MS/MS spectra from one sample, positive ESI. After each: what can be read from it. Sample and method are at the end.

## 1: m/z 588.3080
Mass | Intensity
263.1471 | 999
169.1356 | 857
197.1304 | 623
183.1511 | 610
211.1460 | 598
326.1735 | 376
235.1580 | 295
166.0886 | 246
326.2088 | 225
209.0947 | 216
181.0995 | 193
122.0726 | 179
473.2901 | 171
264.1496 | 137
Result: [M+H]+ of C29H41N5O8; a weak lead is CC(C)C(NC(=O)C1CCCN1)C(=O)NC(CCC(=O)O)C(=O)N1CCCC1C(=O)NC(Cc1ccccc1)C(=O)O or something close to it. (p = 0.51). Eluted at 203 s.
Annotated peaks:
- 169.1356 = C9H17N2O+
- 181.0995 = C14H13+
- 183.1511 = C10H19N2O+
- 235.1580 = C12H19N4O+
- 263.1471 = C12H23O6+
Possible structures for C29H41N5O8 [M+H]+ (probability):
- CC(C)C(NC(=O)C1CCCN1)C(=O)NC(CCC(=O)O)C(=O)N1CCCC1C(=O)NC(Cc1ccccc1)C(=O)O, p=0.12
- other, p=0.88

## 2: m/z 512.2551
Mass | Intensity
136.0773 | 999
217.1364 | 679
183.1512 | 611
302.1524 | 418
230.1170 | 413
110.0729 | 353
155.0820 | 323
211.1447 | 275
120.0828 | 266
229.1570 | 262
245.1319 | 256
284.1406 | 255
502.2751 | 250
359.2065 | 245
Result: No confident formula. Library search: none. Eluted at 229 s.

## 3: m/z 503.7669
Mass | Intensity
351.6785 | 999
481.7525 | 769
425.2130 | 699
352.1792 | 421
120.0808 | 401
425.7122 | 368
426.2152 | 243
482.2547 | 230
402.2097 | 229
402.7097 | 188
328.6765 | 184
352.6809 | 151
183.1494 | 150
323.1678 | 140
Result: No confident formula. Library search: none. Eluted at 265 s.

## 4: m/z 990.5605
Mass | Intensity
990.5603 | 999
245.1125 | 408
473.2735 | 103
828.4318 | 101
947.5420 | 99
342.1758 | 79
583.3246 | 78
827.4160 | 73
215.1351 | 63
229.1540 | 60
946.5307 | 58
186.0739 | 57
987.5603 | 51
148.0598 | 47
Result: C49H77N9NaO11+; most likely C49H77N9O11 as [M+Na]+. No structure assigned. Another ion of the same compound would help confirm this. (p = 0.76). Eluted at 266 s.

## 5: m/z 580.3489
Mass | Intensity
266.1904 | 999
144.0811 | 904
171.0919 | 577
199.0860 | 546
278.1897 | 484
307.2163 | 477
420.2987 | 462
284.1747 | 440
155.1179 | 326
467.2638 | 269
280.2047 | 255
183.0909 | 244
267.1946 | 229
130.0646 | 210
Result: No confident formula. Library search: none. Eluted at 331 s.

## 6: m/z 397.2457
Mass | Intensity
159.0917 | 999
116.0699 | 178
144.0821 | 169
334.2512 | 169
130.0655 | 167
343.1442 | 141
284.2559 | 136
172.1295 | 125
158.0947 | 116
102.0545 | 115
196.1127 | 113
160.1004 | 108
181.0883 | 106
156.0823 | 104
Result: Fragments with one fitting formula: 116.0699 C5H10NO2+, 102.0545 C4H8NO2+. No confident formula. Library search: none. Eluted at 383 s.

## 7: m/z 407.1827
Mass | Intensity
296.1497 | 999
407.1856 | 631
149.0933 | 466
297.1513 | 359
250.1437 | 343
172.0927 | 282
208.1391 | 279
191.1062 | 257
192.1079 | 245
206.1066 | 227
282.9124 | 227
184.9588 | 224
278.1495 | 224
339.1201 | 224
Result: Losses from the precursor: C5H8 to 339.1201. No confident formula. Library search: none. Eluted at 406 s.

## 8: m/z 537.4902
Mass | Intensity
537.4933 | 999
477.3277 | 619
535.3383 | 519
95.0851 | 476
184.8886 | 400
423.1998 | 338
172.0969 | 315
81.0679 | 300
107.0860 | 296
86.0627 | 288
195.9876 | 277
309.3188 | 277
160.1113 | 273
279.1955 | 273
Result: Ion formula probably C34H65O4+. A better scan would help confirm this. Some main peaks are unassigned, so the spectrum may be mixed. Eluted at 513 s.

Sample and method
Source given for the study: environmental samples
Mass spectrometer: maXis
Preparation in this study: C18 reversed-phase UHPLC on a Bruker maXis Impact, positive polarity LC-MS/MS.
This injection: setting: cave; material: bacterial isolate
Study: Cave Bacteria Metabolic Profiling
